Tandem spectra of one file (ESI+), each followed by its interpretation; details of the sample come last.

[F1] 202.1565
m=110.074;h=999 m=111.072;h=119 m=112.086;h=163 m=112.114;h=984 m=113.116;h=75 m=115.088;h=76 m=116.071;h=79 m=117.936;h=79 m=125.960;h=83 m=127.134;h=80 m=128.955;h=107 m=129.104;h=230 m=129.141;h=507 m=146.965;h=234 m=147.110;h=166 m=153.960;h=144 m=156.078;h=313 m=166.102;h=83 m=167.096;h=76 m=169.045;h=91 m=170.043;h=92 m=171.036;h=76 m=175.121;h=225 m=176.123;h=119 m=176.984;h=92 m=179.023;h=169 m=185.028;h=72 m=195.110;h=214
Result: Low-mass fragments fit 116.071 C5H10NO2+, 115.088 C5H11N2O+. Observed at 48 s.

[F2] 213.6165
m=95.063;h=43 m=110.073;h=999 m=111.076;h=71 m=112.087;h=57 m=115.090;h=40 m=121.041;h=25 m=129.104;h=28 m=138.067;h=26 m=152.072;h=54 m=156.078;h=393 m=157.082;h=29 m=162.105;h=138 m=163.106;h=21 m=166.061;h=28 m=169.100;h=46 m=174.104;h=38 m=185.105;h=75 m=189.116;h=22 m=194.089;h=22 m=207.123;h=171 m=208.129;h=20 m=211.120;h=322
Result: Not annotated. Observed at 49 s.

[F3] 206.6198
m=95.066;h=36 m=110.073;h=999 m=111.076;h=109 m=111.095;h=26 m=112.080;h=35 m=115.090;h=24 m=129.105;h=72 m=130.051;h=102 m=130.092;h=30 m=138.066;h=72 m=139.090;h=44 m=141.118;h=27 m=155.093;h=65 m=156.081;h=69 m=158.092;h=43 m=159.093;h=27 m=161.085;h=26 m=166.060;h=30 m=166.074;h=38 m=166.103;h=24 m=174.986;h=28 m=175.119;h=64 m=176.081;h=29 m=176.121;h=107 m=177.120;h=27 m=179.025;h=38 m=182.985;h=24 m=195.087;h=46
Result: Unassigned. Observed at 49 s.

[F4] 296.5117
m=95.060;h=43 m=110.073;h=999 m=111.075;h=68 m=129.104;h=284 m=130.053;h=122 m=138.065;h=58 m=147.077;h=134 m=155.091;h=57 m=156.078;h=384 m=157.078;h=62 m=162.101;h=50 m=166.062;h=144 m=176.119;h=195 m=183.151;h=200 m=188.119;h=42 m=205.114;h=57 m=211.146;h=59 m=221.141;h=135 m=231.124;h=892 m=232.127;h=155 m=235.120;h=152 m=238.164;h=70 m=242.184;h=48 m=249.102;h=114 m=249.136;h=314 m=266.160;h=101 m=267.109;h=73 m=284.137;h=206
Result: Unassigned. Observed at 49 s.

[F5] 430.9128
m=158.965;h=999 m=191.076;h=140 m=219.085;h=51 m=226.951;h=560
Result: Likely salt cluster ion: C6O6F9Na4+. Estimated probability 0.95. Observed at 55 s.

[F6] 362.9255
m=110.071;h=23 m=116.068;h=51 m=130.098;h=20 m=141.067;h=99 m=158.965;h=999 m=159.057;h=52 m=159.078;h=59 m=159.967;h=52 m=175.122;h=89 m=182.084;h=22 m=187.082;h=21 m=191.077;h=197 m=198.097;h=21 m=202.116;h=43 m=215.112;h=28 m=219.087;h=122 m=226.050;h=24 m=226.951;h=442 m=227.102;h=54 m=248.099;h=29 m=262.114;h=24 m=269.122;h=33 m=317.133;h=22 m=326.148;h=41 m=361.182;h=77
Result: Likely salt cluster ion: C5HO6F6Na4+. Estimated probability 0.96. Observed at 55 s.

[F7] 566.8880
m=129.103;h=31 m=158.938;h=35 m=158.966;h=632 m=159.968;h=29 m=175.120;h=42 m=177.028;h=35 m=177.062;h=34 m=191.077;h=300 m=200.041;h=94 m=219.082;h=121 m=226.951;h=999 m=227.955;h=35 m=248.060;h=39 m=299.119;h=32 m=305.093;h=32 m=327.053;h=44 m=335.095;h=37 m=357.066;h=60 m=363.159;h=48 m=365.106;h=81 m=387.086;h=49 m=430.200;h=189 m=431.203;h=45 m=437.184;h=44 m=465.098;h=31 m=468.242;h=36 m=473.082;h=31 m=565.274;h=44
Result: Likely inorganic or metal-containing ion. This scan alone may not settle the call. Estimated probability 0.75. Observed at 57 s.

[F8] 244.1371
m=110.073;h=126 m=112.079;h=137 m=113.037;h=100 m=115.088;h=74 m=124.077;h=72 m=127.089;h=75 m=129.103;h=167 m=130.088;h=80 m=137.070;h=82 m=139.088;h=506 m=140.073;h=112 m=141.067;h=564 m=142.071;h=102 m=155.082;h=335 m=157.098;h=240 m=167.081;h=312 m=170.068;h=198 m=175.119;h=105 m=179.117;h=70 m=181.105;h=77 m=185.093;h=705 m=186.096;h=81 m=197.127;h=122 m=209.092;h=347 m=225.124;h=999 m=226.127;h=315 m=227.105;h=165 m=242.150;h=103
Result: Low-mass fragments fit 130.088 C6H12NO2+. Observed at 59 s.

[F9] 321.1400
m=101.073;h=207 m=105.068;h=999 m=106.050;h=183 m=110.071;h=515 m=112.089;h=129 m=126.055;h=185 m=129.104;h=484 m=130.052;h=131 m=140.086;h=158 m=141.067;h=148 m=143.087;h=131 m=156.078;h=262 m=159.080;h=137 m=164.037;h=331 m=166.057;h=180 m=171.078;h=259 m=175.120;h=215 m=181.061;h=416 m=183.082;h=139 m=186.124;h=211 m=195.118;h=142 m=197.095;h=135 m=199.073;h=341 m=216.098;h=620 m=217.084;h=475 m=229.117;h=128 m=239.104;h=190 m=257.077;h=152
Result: Fragment formulas: 217.084 C8H13N2O5+, 216.098 C8H14N3O4+, 181.061 C8H9N2O3+, 110.071 C5H8N3+. Likely formula C11H20N4O7 ([M+H]+, ion C11H21N4O7+). Estimated probability 0.94. Observed at 59 s.
Structure candidates for C11H20N4O7 [M+H]+, most likely first: Ser-Gln-Ser, NC(=O)CCC(NC(=O)C(N)CO)C(=O)NC(CO)C(=O)O, p=35% | something else, p=65%

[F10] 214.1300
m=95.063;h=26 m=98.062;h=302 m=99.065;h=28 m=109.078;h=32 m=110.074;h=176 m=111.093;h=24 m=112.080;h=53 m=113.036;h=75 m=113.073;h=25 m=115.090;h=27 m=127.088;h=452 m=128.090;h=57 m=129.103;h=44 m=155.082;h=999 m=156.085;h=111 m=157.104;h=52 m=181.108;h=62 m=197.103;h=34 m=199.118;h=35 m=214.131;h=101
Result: Ion formula probably C8H16N5O2+. This spectrum alone may not be enough to confirm it. Estimated probability 0.65. Observed at 60 s.
Structure candidates for C8H15N5O2 [M+H]+, most likely first: 2-[3-[(2S)-3,6-dioxopiperazin-2-yl]propyl]guanidine, NC(N)=NCCCC1NC(=O)CNC1=O, p=30% | something else, p=70%

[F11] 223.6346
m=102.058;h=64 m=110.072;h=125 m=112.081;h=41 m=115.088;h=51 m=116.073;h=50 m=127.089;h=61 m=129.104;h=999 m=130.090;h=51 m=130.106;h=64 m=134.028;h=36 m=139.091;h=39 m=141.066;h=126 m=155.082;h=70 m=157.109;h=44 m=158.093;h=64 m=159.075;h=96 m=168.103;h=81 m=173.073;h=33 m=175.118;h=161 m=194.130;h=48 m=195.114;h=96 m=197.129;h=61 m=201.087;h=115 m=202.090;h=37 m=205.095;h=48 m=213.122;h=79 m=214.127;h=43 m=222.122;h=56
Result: Unassigned. Observed at 60 s.

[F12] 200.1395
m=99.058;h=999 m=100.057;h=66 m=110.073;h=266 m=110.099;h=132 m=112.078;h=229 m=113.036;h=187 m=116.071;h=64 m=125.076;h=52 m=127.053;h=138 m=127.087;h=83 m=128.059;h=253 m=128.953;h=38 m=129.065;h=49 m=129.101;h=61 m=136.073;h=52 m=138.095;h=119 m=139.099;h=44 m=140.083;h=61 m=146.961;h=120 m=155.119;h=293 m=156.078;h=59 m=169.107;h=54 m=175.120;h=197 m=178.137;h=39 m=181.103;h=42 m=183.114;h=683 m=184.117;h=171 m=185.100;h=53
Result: Losses from the precursor: NH3 to 183.114, CH3NO to 155.119. Ion formula probably C9H18N3O2+. This spectrum alone may not be enough to confirm it. Much of the strong signal is not assigned to this ion. Observed at 61 s.

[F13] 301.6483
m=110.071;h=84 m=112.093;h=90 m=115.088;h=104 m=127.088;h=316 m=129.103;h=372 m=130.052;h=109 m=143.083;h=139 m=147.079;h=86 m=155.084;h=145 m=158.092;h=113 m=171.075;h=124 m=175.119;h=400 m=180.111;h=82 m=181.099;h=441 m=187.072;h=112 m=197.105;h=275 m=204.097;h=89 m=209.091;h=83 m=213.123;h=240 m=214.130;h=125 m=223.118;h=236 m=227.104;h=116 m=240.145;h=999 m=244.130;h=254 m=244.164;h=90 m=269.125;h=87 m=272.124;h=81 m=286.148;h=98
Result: No annotation. Observed at 61 s.

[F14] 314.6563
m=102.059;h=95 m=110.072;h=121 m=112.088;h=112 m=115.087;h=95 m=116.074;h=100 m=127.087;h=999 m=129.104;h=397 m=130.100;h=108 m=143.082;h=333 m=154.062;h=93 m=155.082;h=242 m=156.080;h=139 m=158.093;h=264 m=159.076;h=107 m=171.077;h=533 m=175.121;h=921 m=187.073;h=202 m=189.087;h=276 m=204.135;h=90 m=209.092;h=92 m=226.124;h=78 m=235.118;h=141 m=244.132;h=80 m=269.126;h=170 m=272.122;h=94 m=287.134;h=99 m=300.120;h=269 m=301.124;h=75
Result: Unassigned. Observed at 61 s.

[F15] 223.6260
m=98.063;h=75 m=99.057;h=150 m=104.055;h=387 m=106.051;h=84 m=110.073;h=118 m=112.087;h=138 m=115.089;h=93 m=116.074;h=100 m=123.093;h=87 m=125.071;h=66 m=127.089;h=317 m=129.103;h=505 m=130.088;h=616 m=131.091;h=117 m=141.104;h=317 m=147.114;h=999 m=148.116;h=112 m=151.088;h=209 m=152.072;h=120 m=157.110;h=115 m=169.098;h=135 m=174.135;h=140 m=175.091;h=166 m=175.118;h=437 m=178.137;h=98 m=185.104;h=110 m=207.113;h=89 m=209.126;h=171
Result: No annotation. Observed at 66 s.

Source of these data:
Organism: Cutibacterium acnes
Mass spectrometer: maXis
Strain: KPA171202
Setting: anaerobic culture
Method: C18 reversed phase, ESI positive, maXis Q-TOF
Treatment: monoculture
Medium: BHI liquid medium
Material: culture supernatant XAD16 extract
Title: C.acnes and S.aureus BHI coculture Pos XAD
